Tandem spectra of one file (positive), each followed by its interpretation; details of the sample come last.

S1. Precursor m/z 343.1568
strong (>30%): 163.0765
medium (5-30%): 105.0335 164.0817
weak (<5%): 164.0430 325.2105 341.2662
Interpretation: [M+H]+ of C20H22O5; best candidate, uncertain: Di(propylene glycol) dibenzoate, CC(COCC(C)OC(=O)c1ccccc1)OC(=O)c1ccccc1. Retention 9.1 min.
Chance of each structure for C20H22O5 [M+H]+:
Di(propylene glycol) dibenzoate, CC(COCC(C)OC(=O)c1ccccc1)OC(=O)c1ccccc1, p=60%
2-(2-benzoyloxypropoxy)propyl benzoate, CC(COC(=O)c1ccccc1)OCC(C)OC(=O)c1ccccc1, p=11%
3-(3-benzoyloxypropoxy)propyl benzoate, O=C(OCCCOCCCOC(=O)c1ccccc1)c1ccccc1, p=10%
2-(1-benzoyloxypropan-2-yloxy)propyl benzoate, CC(COC(=O)c1ccccc1)OC(C)COC(=O)c1ccccc1, p=9%
not listed, p=10%
Peak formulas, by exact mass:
105.0335 = C7H5O+
163.0765 = C10H11O2+ loss of C10H12O3

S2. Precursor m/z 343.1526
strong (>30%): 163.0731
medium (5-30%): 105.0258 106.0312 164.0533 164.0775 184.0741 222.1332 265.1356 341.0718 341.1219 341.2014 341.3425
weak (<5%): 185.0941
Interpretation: Ion formula probably C20H23O5+. Much of the strong signal is not assigned to this ion. Retention 9.1 min.

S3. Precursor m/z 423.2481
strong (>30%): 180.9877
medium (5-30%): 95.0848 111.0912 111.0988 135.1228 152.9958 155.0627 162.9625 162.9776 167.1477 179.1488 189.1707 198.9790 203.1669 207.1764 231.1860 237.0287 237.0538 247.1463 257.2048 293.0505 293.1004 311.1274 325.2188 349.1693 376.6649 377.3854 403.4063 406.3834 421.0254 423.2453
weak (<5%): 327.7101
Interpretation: Ion formula probably C20H40O7P+. Retention 9.3 min.
Chance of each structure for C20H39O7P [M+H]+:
dibutyl 2-dibutoxyphosphorylbutanedioate, CCCCOC(=O)CC(C(=O)OCCCC)P(=O)(OCCCC)OCCCC, p=38%
not listed, p=62%
Peak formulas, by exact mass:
95.0848 = C7H11+
152.9958 = C3H6O5P+
162.9776 = C4H4O5P+
180.9877 = C4H6O6P+
207.1764 = C14H23O+
237.0538 = C8H14O6P+ loss of C12H26O
247.1463 = C12H24O3P+ loss of C8H16O4
311.1274 = C12H24O7P+ loss of C8H16

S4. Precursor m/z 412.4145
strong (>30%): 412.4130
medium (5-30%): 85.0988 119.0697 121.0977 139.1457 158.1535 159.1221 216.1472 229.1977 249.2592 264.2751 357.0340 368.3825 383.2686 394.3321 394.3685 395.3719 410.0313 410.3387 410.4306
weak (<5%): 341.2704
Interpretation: Ion formula probably C26H54NO2+. A better scan would help confirm this. Much of the strong signal is not assigned to this ion. Retention 9.5 min.

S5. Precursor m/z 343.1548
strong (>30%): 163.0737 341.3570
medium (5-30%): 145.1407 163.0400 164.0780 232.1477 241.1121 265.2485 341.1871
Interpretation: [M+H]+ of C20H22O5; best candidate, uncertain: Di(propylene glycol) dibenzoate, CC(COCC(C)OC(=O)c1ccccc1)OC(=O)c1ccccc1. Retention 8.9 min.
Chance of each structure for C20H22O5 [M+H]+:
Di(propylene glycol) dibenzoate, CC(COCC(C)OC(=O)c1ccccc1)OC(=O)c1ccccc1, p=69%
not listed, p=31%
Peak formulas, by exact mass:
163.0400 = C9H7O3+ loss of C11H16O2
163.0737 = C10H11O2+ loss of C10H12O3

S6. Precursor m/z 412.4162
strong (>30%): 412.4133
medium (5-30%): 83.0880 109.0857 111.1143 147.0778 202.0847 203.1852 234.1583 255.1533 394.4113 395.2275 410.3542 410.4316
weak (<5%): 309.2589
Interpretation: Ion formula probably C26H54NO2+. A better scan would help confirm this. Retention 9.5 min.

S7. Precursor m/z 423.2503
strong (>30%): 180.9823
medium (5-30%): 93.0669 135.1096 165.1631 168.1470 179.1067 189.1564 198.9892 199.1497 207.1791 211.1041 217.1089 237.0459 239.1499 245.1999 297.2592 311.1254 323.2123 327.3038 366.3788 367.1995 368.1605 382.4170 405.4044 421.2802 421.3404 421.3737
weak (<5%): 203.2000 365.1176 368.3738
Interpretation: Ion formula probably C20H40O7P+. A better scan would help confirm this. Retention 9.1 min.

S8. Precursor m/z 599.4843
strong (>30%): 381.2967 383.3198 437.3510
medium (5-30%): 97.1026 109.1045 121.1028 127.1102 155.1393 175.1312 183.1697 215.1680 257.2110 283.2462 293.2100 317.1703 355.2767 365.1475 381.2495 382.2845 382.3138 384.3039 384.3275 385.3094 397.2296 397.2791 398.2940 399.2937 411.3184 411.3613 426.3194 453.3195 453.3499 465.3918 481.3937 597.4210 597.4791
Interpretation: Small ions: 121.1028 C9H13+, 97.1026 C7H13+. Retention 9.2 min.

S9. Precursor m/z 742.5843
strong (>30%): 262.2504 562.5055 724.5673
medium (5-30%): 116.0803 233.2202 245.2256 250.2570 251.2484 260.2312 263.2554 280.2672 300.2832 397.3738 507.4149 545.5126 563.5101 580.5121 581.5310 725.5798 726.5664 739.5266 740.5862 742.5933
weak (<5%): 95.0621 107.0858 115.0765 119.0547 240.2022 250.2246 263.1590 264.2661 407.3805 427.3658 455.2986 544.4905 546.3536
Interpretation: Likely the lipid HexCer 36:2;O3 (C42H79NO9, [M+H]+). Retention 9.0 min.
Peak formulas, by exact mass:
107.0858 = C8H11+
115.0765 = C6H11O2+
245.2256 = C18H29+
262.2504 = C18H32N+
264.2661 = C18H34N+
455.2986 = C25H43O7+
544.4905 = C32H66NO5+ loss of C10H14O4
562.5055 = C32H68NO6+ loss of C10H12O3
580.5121 = C39H66NO2+ loss of C3H14O7
581.5310 = C40H69O2+ loss of C2H11NO7
724.5673 = C42H78NO8+ loss of H2O

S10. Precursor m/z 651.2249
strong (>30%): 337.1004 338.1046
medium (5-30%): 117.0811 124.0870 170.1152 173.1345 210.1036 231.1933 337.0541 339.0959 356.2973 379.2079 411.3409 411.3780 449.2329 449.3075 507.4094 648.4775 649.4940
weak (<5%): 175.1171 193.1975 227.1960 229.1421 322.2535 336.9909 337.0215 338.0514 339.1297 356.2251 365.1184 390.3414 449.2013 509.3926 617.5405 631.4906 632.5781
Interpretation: Ion formula probably C36H36NaO10+. A better scan would help confirm this. Retention 9.1 min.
Peak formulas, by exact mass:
173.1345 = C13H17+
337.0215 = C14H9O10+
339.0959 = C21H16NaO3+

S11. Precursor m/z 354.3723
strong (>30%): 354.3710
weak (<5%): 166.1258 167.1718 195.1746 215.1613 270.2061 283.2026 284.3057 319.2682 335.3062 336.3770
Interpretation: Ion formula probably C23H48NO+. A better scan would help confirm this. Retention 9.2 min.

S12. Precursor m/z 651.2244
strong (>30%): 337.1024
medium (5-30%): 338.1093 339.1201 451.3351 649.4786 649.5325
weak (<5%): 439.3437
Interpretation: Ion formula probably C36H36NaO10+. A better scan would help confirm this. Retention 9.3 min.

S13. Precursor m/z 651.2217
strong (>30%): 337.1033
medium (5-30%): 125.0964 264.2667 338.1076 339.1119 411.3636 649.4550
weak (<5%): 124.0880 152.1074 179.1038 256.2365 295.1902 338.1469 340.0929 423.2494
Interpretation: Ion formula C36H36NaO10+; adduct and structure open. A better scan would help confirm this. Retention 9.1 min.
Peak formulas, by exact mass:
125.0964 = C8H13O+
179.1038 = C9H16NaO2+

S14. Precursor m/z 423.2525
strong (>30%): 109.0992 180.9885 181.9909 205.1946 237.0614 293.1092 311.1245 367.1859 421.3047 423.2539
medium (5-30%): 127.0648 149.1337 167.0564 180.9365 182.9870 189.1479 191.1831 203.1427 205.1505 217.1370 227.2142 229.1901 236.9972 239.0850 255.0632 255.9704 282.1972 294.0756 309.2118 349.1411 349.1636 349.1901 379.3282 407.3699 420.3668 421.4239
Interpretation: Ion formula probably C20H40O7P+. A better scan would help confirm this. Retention 9.0 min.

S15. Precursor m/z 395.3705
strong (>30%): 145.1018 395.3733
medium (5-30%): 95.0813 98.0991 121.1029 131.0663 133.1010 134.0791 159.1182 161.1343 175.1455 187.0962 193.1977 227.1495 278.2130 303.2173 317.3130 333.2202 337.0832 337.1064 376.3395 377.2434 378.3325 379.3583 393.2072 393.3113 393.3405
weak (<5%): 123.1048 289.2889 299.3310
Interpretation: Small ions: 145.1018 C11H13+, 121.1029 C9H13+. Retention 9.0 min.

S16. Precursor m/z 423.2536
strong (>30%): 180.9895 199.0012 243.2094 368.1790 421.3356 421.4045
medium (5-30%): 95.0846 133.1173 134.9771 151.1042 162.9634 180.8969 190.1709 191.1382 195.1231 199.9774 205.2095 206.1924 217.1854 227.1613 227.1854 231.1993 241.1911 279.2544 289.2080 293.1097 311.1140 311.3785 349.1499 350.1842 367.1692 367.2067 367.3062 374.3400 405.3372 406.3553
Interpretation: Ion formula probably C20H40O7P+. A better scan would help confirm this. Much of the strong signal is not assigned to this ion. Retention 9.0 min.

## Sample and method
Organism or sample type: Homo sapiens
MS platform: maXis
Study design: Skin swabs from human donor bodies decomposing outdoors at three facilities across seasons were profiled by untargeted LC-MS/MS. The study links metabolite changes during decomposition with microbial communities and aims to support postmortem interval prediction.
This injection: treatment: decomposition of donor body outdoors; clinical group: deceased; material: skin swab; method: reverse phase C18, positive ESI, maXis II; extract: 80% methanol
Study: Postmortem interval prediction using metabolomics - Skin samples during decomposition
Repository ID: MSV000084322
